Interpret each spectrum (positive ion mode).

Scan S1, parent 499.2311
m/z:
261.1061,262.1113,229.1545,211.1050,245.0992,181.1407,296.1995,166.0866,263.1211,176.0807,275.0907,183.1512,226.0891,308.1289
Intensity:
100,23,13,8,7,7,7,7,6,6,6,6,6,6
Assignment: Composition C26H36NaO8+; not identified further. This ion alone may not settle the call. Much of the strong signal is not assigned to this ion. Retention time: 248 s.

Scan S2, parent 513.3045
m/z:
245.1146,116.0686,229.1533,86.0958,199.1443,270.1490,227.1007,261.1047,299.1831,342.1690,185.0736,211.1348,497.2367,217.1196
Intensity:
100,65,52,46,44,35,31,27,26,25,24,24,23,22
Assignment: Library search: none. Formula: undetermined. Fragments with one fitting formula: 116.0686 C5H10NO2+, 86.0958 C5H12N+. Retention time: 253 s.

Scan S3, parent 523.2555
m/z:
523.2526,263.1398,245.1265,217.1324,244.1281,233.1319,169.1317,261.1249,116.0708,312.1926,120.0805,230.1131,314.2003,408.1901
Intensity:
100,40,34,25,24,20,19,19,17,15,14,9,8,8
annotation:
precursor,-,-,C13H17N2O+,C10H18N3O4+,C18H17+,C9H17N2O+,-,C5H10NO2+,-,C8H10N+,C9H16N3O4+,-,C23H26N3O4+
Assignment: Tentative composition C28H35N4O6+. Retention time: 178 s.
Chance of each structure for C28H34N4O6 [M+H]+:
  NC(Cc1ccccc1)C(=O)N1CCCC1C(=O)NC(Cc1ccc(O)cc1)C(=O)N1CCC(O)C1C=O (0.21)
  other (0.79)

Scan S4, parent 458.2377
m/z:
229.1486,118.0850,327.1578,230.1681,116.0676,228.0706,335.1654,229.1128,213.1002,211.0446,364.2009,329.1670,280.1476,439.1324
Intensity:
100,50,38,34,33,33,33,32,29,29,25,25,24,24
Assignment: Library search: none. Formula: undetermined. Fragments with one fitting formula: 118.0850 C5H12NO2+. Retention time: 251 s.

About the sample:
Organism or sample type: Staphylococcus epidermidis
Mass spectrometer: maXis
Study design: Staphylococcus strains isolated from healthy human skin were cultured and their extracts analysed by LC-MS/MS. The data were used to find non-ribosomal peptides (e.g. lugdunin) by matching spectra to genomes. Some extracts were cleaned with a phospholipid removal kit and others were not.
Setting: healthy human skin isolate
Extract: methanol
Medium: Tryptic Soy Broth
Material: bacterial culture supernatant extract
Study: Staphylococcus healthy skin isolates
MassIVE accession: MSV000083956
